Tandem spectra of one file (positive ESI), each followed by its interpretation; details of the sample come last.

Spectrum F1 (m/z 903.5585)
(142.0979,0.05) C6H12N3O+,(153.1469,0.06),(470.9859,0.06),(492.2589,0.06),(503.2251,0.05),(537.2412,0.12),(546.2052,0.05),(553.2202,1.00) C34H33O7+,(554.2252,0.10),(597.2080,0.11),(607.2504,0.11),(608.2655,0.19) C37H38NO7+,(609.2621,0.07) C36H37N2O7+,(623.2448,0.07),(628.2338,0.08),(629.2382,0.55),(630.2383,0.14),(887.5619,0.08)
Which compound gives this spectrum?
Ion formula probably C55H75N4O7+. Class: Tetrapyrroles and derivatives. This scan alone may not settle the call. Confidence 0.71. tR 11.7 min.

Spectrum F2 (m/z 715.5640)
(133.9720,0.08),(167.0539,0.13),(168.0494,0.07),(281.0426,0.05),(309.2051,0.06) C18H29O4+,(355.0702,0.07),(375.0780,0.05),(378.3174,0.06),(459.3250,0.75) C30H44NaO2+,(460.3263,0.19),(461.3367,0.06) C30H46NaO2+,(500.3564,0.06),(635.9776,0.07),(698.7117,0.06),(711.6307,0.07),(715.5621,1.00) C46H76NaO4+ precursor
What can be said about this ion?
Ion formula probably C46H76NaO4+. Confidence 0.58. tR 11.9 min.

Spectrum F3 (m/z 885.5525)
(547.2352,0.63) C33H31N4O4+,(548.2382,0.21),(549.2324,0.04),(579.2582,0.03),(580.2661,0.03),(606.2488,0.08),(607.2553,1.00) C35H35N4O6+,(608.2576,0.33),(609.2682,0.13) C35H37N4O6+,(858.5596,0.03),(885.5582,0.27) C55H73N4O6+ precursor
What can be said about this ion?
C55H73N4O6+; most likely C55H72N4O6 as [M+H]+. No structure assigned. Class: Tetrapyrroles and derivatives. Confidence 0.90. tR 12.1 min.
Possible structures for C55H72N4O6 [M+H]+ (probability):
  C=CC1=C(C)C2=NC1=CC1=NC(=C(CC)C1=CO)C=c1[nH]c3c(c1C)C(=O)C(C(=O)OC)C=3C1=NC(=C2)C(C)C1CCC(=O)OCC=C(C)CCCC(C)CCCC(C)CCCC(C)C 0.30
  C=CC1=C(C)C2=NC1=CC1=NC(=CC3=NC4=C(C5=NC(=C2)C(C)C5CCC(=O)OCC=C(C)CCCC(C)CCCC(C)CCCC(C)C)C(O)(C(=O)OC)C(=O)C4=C3C)C(CC)=C1C 0.07
  C=CC1=C2C=C3N=C(C=c4[nH]c5c(c4C)C(=O)C(C(=O)OC)C=5C4=NC(=CC(=N2)C1=CO)C(C)C4CCC(=O)OCC=C(C)CCCC(C)CCCC(C)CCCC(C)C)C(CC)=C3C 0.04
  other 0.59

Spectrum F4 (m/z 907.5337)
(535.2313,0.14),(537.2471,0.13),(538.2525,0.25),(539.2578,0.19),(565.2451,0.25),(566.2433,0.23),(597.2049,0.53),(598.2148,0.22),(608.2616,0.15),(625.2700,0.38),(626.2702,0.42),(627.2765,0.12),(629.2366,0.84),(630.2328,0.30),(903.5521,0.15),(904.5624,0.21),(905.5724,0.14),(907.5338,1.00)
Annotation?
Ion formula probably C55H72N4NaO6+. Confidence 0.56. tR 12.1 min.
Possible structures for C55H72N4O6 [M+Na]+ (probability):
  C=CC1=C(C)C2=NC1=CC1=NC(=C(CC)C1=CO)C=c1[nH]c3c(c1C)C(=O)C(C(=O)OC)C=3C1=NC(=C2)C(C)C1CCC(=O)OCC=C(C)CCCC(C)CCCC(C)CCCC(C)C 0.12
  CCC1=C(C)C2=NC1=CC1=NC3=C(C4=NC(=CC5=NC(=C2)C(C(C)=O)=C5C)C(C)C4CCC(=O)OCC=C(C)CCCC(C)CCCC(C)CCCC(C)C)C(C(=O)OC)C(=O)C3=C1C (in silico) 0.05
  C=CC1=C2C=C3N=C(C=c4[nH]c5c(c4C)C(=O)C(C(=O)OC)C=5C4=NC(=CC(=N2)C1=CO)C(C)C4CCC(=O)OCC=C(C)CCCC(C)CCCC(C)CCCC(C)C)C(CC)=C3C 0.05
  other 0.78

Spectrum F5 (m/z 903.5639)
(503.2430,0.20),(521.2534,0.10),(537.2480,0.22) C32H33N4O4+,(538.2560,0.38),(539.2610,0.14),(565.2455,0.37) C33H33N4O5+,(566.2504,0.22) C35H36NO6+,(581.2744,0.11) C34H37N4O5+,(606.2589,0.06) C36H36N3O6+,(607.2542,0.22) C35H35N4O6+,(608.2617,0.08) C37H38NO7+,(624.2552,0.08),(625.2654,1.00) C35H37N4O7+,(626.2659,0.37),(627.2667,0.09),(885.5510,0.15) C55H73N4O6+ loss of H2O,(886.5593,0.13) C55H74N4O6+•,(903.5640,0.58) C55H75N4O7+ precursor
Which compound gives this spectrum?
C55H75N4O7+; most likely C55H74N4O7 as [M+H]+. No structure assigned. Class: Tetrapyrroles and derivatives. This scan alone may not settle the call. Confidence 0.72. tR 12.1 min.
Possible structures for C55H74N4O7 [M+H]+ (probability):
  C=Cc1c(C)c2cc3nc(c4c5nc(cc6[nH]c(cc1[nH]2)c(C)c6CC)C(C)=C5C(=O)OC4(O)C(=O)OC)C(CCC(=O)OCC=C(C)CCCC(C)CCCC(C)CCCC(C)C)C3C 0.38
  other 0.62

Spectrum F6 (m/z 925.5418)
(499.2422,0.26),(515.2412,0.41),(516.2468,0.22),(521.2596,0.43),(522.2645,0.25) C34H36NO4+,(559.2266,0.38) C29H34N3NaO7+•,(560.2331,0.16),(571.2374,0.29) C37H33NO5+•,(572.2311,0.13) C36H32N2O5+•,(588.2396,0.23) C37H34NO6+,(603.2534,0.30),(647.2455,0.22) C35H36N4NaO7+,(799.5494,1.00),(800.5651,0.39),(801.5491,0.16),(821.5266,0.22),(881.5496,0.12),(925.5494,0.20) C55H74N4NaO7+ precursor
What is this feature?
Ion formula probably C55H74N4NaO7+. This scan alone may not settle the call. Confidence 0.77. tR 12.1 min.

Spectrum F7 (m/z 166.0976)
(103.0558,0.04),(107.0586,0.05),(110.0779,0.03),(114.0697,0.03),(120.0833,0.04),(123.0940,0.04),(124.0867,1.00) C6H10N3+ loss of C2H2O,(125.0884,0.13),(126.0679,0.05),(126.1060,0.03),(134.0733,0.03),(137.1080,0.03),(139.0947,0.03),(139.1252,0.03),(147.0920,0.04),(148.0852,0.11),(149.0704,0.07) C8H9N2O+ loss of NH3,(164.1178,0.04)
Annotation?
C8H12N3O+; most likely C8H11N3O as [M+H]+. No structure assigned. This scan alone may not settle the call. Confidence 0.83. tR 12.2 min.
Possible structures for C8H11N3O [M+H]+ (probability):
  N-(2,5-dimethylpyrimidin-4-yl)acetamide, CC(=O)Nc1nc(C)ncc1C (in silico) 0.08
  CC(=O)Nc1cnc(C)nc1C (in silico) 0.04
  CC(=O)Nc1nc(C)cnc1C (in silico) 0.03
  other 0.85

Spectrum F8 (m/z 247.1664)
(107.0610,0.08) C6H7N2+,(124.0870,1.00) C6H10N3+,(125.0903,0.10),(148.0869,0.27) C8H10N3+ loss of C4H9N3,(149.0902,0.02),(165.1144,0.07),(189.1124,0.04)
Best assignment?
Ion formula probably C12H19N6+. Confidence 0.74. tR 12.3 min.

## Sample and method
Organism: Atta texana
Acquired on: maXis
Method: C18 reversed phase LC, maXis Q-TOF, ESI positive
Setting: fungus garden layer B
Material: fungus garden
Extract: dichloromethane-methanol (2:1)
Study: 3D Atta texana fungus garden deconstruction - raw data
